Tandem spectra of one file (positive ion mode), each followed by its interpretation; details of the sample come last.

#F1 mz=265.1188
moderate (10 to 30%):
67.055 [C5H7+] 79.055 [C6H7+] 81.070 [C6H9+] 83.086 [C6H11+] 95.050 [C6H7O+] 99.081 [C6H11O+] 107.086 [C8H11+] 123.081 [C8H11O+] 149.096 [C10H13O+]
intense (over 30%):
55.055 [C4H7+] 71.086 [C5H11+] 83.050 [C5H7O+] 93.070 [C7H9+] 95.086 [C7H11+] 119.086 [C9H11+] 123.044 [C7H7O2+] 125.024 [C6H5O3+] 135.081 [C9H11O+] 147.081 [C10H11O+] 165.091 [C10H13O2+] 195.102 [C11H15O3+ (C2H2N2O lost)] 247.169
What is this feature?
Best ion formula, uncertain: C13H17N2O4+. Retention 6.1 min.

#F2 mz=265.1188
moderate (10 to 30%):
67.055 [C5H7+] 71.086 [C5H11+] 81.070 [C6H9+] 83.086 [C6H11+] 91.055 [C7H7+] 93.070 [C7H9+] 95.050 [C6H7O+] 95.086 [C7H11+] 99.081 [C6H11O+] 107.086 [C8H11+] 109.029 [C6H5O2+] 119.086 [C9H11+] 123.044 [C7H7O2+] 125.023 [C6H5O3+] 135.081 [C9H11O+] 137.096 [C9H13O+] 195.102 [C11H15O3+ (C2H2N2O lost)] 247.169
intense (over 30%):
55.055 [C4H7+] 83.050 [C5H7O+] 147.081 [C10H11O+] 165.091 [C10H13O2+]
Which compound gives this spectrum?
Best ion formula, uncertain: C13H17N2O4+. Retention 6.2 min.

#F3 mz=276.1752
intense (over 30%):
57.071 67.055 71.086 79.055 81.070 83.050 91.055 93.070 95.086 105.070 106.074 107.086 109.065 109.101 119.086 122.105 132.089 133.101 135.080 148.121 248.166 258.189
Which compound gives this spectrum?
Best ion formula, uncertain: C20H22N+. This scan alone may not settle the call. Retention 6.1 min.

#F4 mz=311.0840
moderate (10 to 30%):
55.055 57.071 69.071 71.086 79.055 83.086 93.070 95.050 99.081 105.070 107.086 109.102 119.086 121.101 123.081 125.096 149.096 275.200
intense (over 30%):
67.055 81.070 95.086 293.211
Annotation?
Fragments with one fitting formula: 119.086 C9H11+, 109.102 C8H13+, 107.086 C8H11+, 105.070 C8H9+, 95.086 C7H11+, 93.070 C7H9+, 83.086 C6H11+, 81.070 C6H9+, 79.055 C6H7+, 71.086 C5H11+, 69.071 C5H9+, 67.055 C5H7+, 57.071 C4H9+, 55.055 C4H7+. Retention 6.1 min.

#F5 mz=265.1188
moderate (10 to 30%):
67.055 [C5H7+] 81.070 [C6H9+] 83.050 [C5H7O+] 83.086 [C6H11+] 91.055 [C7H7+] 93.070 [C7H9+] 95.086 [C7H11+] 99.081 [C6H11O+] 107.086 [C8H11+] 123.081 [C8H11O+] 139.039 [C7H7O3+] 149.096 [C10H13O+]
intense (over 30%):
55.055 [C4H7+] 71.086 [C5H11+] 119.086 [C9H11+] 123.044 [C7H7O2+] 125.024 [C6H5O3+] 135.081 [C9H11O+] 147.081 [C10H11O+] 165.091 [C10H13O2+] 195.102 [C11H15O3+ (C2H2N2O lost)] 247.169
What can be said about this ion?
Best ion formula, uncertain: C13H17N2O4+. Retention 6.1 min.

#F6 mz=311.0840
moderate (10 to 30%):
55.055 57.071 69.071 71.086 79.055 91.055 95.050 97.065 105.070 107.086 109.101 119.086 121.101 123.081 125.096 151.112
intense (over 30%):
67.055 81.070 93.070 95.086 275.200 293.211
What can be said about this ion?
Fragments with one fitting formula: 119.086 C9H11+, 109.101 C8H13+, 107.086 C8H11+, 105.070 C8H9+, 95.086 C7H11+, 93.070 C7H9+, 91.055 C7H7+, 81.070 C6H9+, 79.055 C6H7+, 71.086 C5H11+, 69.071 C5H9+, 67.055 C5H7+, 57.071 C4H9+, 55.055 C4H7+. Retention 6.1 min.

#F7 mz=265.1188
faint (up to 10%):
79.055 [C6H7+]
moderate (10 to 30%):
55.055 [C4H7+] 67.055 [C5H7+] 81.070 [C6H9+] 83.086 [C6H11+] 93.070 [C7H9+] 95.050 [C6H7O+] 95.086 [C7H11+] 99.081 [C6H11O+] 107.086 [C8H11+] 119.086 [C9H11+] 123.044 [C7H7O2+] 123.081 [C8H11O+] 135.081 [C9H11O+] 139.039 [C7H7O3+] 149.096 [C10H13O+] 165.091 [C10H13O2+] 247.169
intense (over 30%):
71.086 [C5H11+] 125.024 [C6H5O3+] 147.081 [C10H11O+] 195.102 [C11H15O3+ (C2H2N2O lost)]
What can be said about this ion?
The ion is C13H17N2O4+. This scan alone may not settle the call. Retention 6.1 min.

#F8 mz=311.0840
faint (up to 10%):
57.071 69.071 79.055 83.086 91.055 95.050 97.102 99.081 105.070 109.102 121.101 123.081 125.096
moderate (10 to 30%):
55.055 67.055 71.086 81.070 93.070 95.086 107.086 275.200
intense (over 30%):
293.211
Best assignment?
Fragments with one fitting formula: 109.102 C8H13+, 107.086 C8H11+, 105.070 C8H9+, 97.102 C7H13+, 95.086 C7H11+, 93.070 C7H9+, 91.055 C7H7+, 83.086 C6H11+, 81.070 C6H9+, 79.055 C6H7+, 71.086 C5H11+, 69.071 C5H9+, 67.055 C5H7+, 57.071 C4H9+, 55.055 C4H7+. Retention 6.2 min.

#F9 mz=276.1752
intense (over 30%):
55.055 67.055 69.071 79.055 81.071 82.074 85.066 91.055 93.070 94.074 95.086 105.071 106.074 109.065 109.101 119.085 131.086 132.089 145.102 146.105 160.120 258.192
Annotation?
Best ion formula, uncertain: C20H22N+. This scan alone may not settle the call. Retention 6.1 min.

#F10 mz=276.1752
intense (over 30%):
55.055 [C4H7+] 57.071 [C4H9+] 67.055 [C5H7+] 69.071 [C5H9+] 71.086 [C5H11+] 79.055 [C6H7+] 81.071 [C6H9+] 91.055 [C7H7+] 93.070 [C7H9+] 95.086 [C7H11+] 99.081 105.071 [C8H9+] 106.073 107.086 [C8H11+] 119.086 [C9H11+] 120.089 121.101 122.105 133.102 [C10H13+] 161.097 190.131 258.188
What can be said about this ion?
[M+H]+ of C20H21N; a weak lead is cyclobenzaprine, CN(C)CCC=C1c2ccccc2C=Cc2ccccc21 or something close to it. This scan alone may not settle the call. Retention 6.1 min.
Ranked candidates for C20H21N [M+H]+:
  cyclobenzaprine, CN(C)CCC=C1c2ccccc2C=Cc2ccccc21 39%
  CN(C)CCC=C1C=c2ccccc2=Cc2ccccc21 9%
  CN(C)CCC=c1cccc2c1=Cc1ccccc1C=C2 4%
  CN(C)CC1C2c3ccccc3C3C(c4ccccc42)C13 3%
  CN(C)CCC1=CC2c3ccccc3C1c1ccccc12 3%
  something else 42%

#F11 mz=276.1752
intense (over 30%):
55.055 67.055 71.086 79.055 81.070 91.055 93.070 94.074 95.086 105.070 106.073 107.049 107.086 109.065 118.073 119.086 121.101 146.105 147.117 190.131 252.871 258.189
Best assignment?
Best ion formula, uncertain: C20H22N+. This scan alone may not settle the call. Retention 6.2 min.

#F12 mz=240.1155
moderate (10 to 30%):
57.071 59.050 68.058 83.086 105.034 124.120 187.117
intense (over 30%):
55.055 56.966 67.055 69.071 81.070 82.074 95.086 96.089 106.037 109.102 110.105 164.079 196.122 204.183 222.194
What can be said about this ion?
Fragments with one fitting formula: 109.102 C8H13+, 95.086 C7H11+, 83.086 C6H11+, 81.070 C6H9+, 69.071 C5H9+, 67.055 C5H7+, 59.050 C3H7O+, 57.071 C4H9+, 55.055 C4H7+. Retention 6.1 min.

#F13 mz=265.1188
moderate (10 to 30%):
67.055 [C5H7+] 71.086 [C5H11+] 81.070 [C6H9+] 83.086 [C6H11+] 93.070 [C7H9+] 95.050 [C6H7O+] 95.086 [C7H11+] 99.044 [C5H7O2+] 99.081 [C6H11O+] 107.086 [C8H11+] 109.029 [C6H5O2+] 119.086 [C9H11+] 123.044 [C7H7O2+] 123.080 [C8H11O+] 125.023 [C6H5O3+] 135.081 [C9H11O+] 195.102 [C11H15O3+ (C2H2N2O lost)] 247.169
intense (over 30%):
55.055 [C4H7+] 83.050 [C5H7O+] 147.080 [C10H11O+] 165.091 [C10H13O2+]
What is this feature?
Best ion formula, uncertain: C13H17N2O4+. Retention 6.2 min.

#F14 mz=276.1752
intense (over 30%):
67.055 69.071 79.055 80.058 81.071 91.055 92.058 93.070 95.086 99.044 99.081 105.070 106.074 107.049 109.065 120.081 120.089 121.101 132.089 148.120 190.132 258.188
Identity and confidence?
The ion is C20H22N+. This scan alone may not settle the call. Retention 6.1 min.

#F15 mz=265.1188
moderate (10 to 30%):
67.055 [C5H7+] 71.086 [C5H11+] 81.070 [C6H9+] 83.086 [C6H11+] 91.055 [C7H7+] 93.070 [C7H9+] 95.050 [C6H7O+] 95.086 [C7H11+] 99.081 [C6H11O+] 107.086 [C8H11+] 109.029 [C6H5O2+] 123.044 [C7H7O2+] 123.081 [C8H11O+] 125.023 [C6H5O3+] 135.081 [C9H11O+] 247.169
intense (over 30%):
55.055 [C4H7+] 83.050 [C5H7O+] 119.086 [C9H11+] 147.080 [C10H11O+] 165.091 [C10H13O2+] 195.102 [C11H15O3+ (C2H2N2O lost)]
Identity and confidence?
Best ion formula, uncertain: C13H17N2O4+. Retention 6.2 min.

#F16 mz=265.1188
moderate (10 to 30%):
67.055 [C5H7+] 81.070 [C6H9+] 83.086 [C6H11+] 93.070 [C7H9+] 95.050 [C6H7O+] 95.086 [C7H11+] 99.081 [C6H11O+] 105.070 [C8H9+] 107.086 [C8H11+] 123.081 [C8H11O+] 139.039 [C7H7O3+] 149.096 [C10H13O+]
intense (over 30%):
55.055 [C4H7+] 71.086 [C5H11+] 119.086 [C9H11+] 123.044 [C7H7O2+] 125.024 [C6H5O3+] 135.081 [C9H11O+] 147.081 [C10H11O+] 165.091 [C10H13O2+] 195.102 [C11H15O3+ (C2H2N2O lost)] 247.169
Which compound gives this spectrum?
[M+H]+ of C13H16N2O4; best candidate, uncertain: Phenylacetylglutamine, NC(=O)CCC(NC(=O)Cc1ccccc1)C(=O)O. This scan alone may not settle the call. Retention 6.1 min.
Ranked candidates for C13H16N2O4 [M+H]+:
  Phenylacetylglutamine, NC(=O)CCC(NC(=O)Cc1ccccc1)C(=O)O 65%
  something else 35%

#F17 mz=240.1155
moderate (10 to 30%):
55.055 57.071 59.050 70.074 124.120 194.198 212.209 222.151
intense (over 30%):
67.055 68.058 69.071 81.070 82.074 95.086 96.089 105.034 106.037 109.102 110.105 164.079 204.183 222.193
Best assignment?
Fragments with one fitting formula: 109.102 C8H13+, 95.086 C7H11+, 81.070 C6H9+, 69.071 C5H9+, 67.055 C5H7+, 59.050 C3H7O+, 57.071 C4H9+, 55.055 C4H7+. Candidate ion formulas, none certain: C13H19ClNO+ (47% of fragment height). Retention 6.2 min.

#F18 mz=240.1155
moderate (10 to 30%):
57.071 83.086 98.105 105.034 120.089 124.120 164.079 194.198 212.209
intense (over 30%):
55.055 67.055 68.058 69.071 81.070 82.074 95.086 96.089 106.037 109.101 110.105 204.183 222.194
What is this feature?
Fragments with one fitting formula: 109.101 C8H13+, 95.086 C7H11+, 83.086 C6H11+, 81.070 C6H9+, 69.071 C5H9+, 67.055 C5H7+, 57.071 C4H9+, 55.055 C4H7+. Candidate ion formulas, none certain: C13H19ClNO+ (47% of fragment height). Retention 6.2 min.

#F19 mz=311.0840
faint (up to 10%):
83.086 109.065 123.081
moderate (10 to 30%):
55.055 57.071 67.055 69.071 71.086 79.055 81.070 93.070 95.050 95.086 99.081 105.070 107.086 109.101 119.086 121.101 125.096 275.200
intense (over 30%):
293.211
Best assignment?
Fragments with one fitting formula: 119.086 C9H11+, 109.101 C8H13+, 107.086 C8H11+, 105.070 C8H9+, 95.086 C7H11+, 93.070 C7H9+, 83.086 C6H11+, 81.070 C6H9+, 79.055 C6H7+, 71.086 C5H11+, 69.071 C5H9+, 67.055 C5H7+, 57.071 C4H9+, 55.055 C4H7+. Retention 6.1 min.

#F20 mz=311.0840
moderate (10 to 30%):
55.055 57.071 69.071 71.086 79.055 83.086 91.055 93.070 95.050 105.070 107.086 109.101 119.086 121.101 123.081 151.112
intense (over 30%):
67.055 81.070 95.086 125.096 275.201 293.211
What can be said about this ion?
Fragments with one fitting formula: 119.086 C9H11+, 109.101 C8H13+, 107.086 C8H11+, 105.070 C8H9+, 95.086 C7H11+, 93.070 C7H9+, 91.055 C7H7+, 83.086 C6H11+, 81.070 C6H9+, 79.055 C6H7+, 71.086 C5H11+, 69.071 C5H9+, 67.055 C5H7+, 57.071 C4H9+, 55.055 C4H7+. Retention 6.1 min.

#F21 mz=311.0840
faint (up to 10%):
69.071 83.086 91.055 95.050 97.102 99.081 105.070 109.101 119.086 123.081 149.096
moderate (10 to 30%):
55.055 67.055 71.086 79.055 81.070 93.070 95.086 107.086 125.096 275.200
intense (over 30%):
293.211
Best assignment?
Fragments with one fitting formula: 119.086 C9H11+, 109.101 C8H13+, 107.086 C8H11+, 105.070 C8H9+, 97.102 C7H13+, 95.086 C7H11+, 93.070 C7H9+, 91.055 C7H7+, 83.086 C6H11+, 81.070 C6H9+, 79.055 C6H7+, 71.086 C5H11+, 69.071 C5H9+, 67.055 C5H7+, 55.055 C4H7+. Retention 6.2 min.

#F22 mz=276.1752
intense (over 30%):
67.055 [C5H7+] 69.071 [C5H9+] 71.086 [C5H11+] 79.055 [C6H7+] 81.071 [C6H9+] 91.055 [C7H7+] 93.070 [C7H9+] 95.086 [C7H11+] 99.081 105.070 [C8H9+] 106.073 107.086 [C8H11+] 108.089 109.101 [C8H13+] 119.086 [C9H11+] 120.089 121.101 123.081 134.105 146.105 208.883 258.192
Annotation?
Best ion formula, uncertain: C20H22N+. This scan alone may not settle the call. Retention 6.2 min.

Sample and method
Source given for the study: chemicals
Mass spectrometer: Q Exactive Plus
Setting: Metal surface
Material: hydroxybupropion
Time: 45 min
Dose: 0.05 uM
Dataset: Swabbing Project Massive Documents data
Tags: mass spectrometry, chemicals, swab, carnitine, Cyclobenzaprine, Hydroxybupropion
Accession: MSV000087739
